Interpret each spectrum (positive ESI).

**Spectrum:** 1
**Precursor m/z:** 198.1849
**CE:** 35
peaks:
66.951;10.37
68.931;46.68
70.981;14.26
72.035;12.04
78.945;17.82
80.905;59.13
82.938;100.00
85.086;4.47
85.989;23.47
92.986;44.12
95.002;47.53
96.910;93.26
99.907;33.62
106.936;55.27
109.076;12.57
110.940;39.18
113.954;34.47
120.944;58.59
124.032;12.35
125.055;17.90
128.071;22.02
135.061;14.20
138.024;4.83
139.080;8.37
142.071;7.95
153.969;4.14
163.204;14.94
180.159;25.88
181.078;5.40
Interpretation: No annotation. The spectrum may be mixed. Observed at 27.9 min.

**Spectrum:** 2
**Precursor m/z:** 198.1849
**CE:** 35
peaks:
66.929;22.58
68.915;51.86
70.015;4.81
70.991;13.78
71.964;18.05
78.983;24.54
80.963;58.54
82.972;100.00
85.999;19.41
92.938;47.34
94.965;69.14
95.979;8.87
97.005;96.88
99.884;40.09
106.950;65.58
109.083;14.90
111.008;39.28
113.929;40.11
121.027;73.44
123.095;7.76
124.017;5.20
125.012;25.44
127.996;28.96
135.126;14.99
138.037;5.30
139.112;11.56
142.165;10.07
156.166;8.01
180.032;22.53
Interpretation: Ion formula probably C12H24NO+. Much of the strong signal is not assigned to this ion. Observed at 27.9 min.

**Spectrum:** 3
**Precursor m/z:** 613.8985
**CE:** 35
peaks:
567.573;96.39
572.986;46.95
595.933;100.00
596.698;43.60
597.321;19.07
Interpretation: Reads as inorganic or metal-containing ion. The spectrum may be mixed. Observed at 28.0 min.

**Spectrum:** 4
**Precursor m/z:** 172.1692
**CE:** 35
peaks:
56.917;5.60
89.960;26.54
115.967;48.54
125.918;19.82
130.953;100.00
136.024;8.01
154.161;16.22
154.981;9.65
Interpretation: Ion formula probably C10H22NO+. A better scan would help confirm this. Much of the strong signal is not assigned to this ion. Observed at 28.1 min.

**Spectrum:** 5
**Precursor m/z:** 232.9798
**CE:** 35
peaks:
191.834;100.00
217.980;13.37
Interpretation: Reads as inorganic or metal-containing ion. Observed at 28.1 min.

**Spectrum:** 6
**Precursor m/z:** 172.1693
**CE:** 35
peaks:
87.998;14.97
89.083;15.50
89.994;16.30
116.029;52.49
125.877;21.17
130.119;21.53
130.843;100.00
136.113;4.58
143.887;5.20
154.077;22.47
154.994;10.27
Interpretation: Ion formula probably C10H22NO+. Much of the strong signal is not assigned to this ion. The spectrum may be mixed. Observed at 28.1 min.

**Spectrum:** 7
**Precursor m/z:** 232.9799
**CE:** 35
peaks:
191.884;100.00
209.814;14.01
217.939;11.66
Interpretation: Reads as inorganic or metal-containing ion. Observed at 28.2 min.

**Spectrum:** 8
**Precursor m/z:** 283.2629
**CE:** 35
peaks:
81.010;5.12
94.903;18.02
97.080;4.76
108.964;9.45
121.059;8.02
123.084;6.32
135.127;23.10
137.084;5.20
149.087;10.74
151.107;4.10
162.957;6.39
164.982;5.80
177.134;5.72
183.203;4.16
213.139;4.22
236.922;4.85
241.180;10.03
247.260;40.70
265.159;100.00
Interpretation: Ion formula probably C18H35O2+. Much of the strong signal is not assigned to this ion. Observed at 28.3 min.

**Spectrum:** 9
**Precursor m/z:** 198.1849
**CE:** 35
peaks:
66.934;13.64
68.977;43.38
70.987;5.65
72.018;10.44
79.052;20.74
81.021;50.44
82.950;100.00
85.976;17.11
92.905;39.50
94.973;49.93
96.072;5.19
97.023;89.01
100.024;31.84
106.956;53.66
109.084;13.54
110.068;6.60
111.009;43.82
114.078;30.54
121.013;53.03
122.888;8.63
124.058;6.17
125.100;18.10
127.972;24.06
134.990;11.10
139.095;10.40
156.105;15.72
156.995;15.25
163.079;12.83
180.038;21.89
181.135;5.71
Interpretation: Ion formula probably C12H24NO+. Much of the strong signal is not assigned to this ion. The spectrum may be mixed. Observed at 28.3 min.

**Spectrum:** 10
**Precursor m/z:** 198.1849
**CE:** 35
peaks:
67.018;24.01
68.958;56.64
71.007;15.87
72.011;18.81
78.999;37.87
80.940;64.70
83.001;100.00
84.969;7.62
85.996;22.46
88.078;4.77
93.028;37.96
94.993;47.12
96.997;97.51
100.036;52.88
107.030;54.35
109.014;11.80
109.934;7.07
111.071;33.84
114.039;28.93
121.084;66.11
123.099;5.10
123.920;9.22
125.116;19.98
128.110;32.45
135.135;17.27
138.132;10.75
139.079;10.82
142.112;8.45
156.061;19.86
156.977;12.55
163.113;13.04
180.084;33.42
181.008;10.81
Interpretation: Ion formula probably C12H24NO+. Much of the strong signal is not assigned to this ion. Observed at 28.4 min.

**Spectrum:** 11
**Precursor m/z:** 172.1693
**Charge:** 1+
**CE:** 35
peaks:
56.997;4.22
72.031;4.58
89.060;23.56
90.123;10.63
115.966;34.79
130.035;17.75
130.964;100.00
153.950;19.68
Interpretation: Ion formula probably C10H22NO+. Much of the strong signal is not assigned to this ion. The spectrum may be mixed. Observed at 28.5 min.

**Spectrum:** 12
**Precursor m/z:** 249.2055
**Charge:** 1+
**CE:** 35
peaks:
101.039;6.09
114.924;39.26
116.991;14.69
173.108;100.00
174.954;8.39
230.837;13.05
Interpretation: No confident match or formula. Observed at 28.5 min.

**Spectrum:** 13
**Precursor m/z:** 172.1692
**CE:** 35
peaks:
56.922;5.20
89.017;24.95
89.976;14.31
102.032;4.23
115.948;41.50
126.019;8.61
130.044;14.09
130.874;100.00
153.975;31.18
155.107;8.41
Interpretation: Ion formula probably C10H22NO+. Much of the strong signal is not assigned to this ion. Observed at 28.5 min.

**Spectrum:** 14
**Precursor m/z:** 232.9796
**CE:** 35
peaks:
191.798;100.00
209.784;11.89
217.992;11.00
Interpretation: Reads as inorganic or metal-containing ion. Observed at 28.5 min.

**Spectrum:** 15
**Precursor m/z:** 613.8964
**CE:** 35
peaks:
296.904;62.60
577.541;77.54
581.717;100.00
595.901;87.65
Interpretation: Reads as inorganic or metal-containing ion. The spectrum may be mixed. Observed at 28.5 min.

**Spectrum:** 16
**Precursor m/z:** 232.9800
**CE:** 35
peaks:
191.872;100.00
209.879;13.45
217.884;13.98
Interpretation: Reads as inorganic or metal-containing ion. Observed at 28.6 min.

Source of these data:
Instrument: LTQ-FT (Thermo Fisher Scientific)
Sample: blank or medium control
Data set: LC-MS analysis of parsley
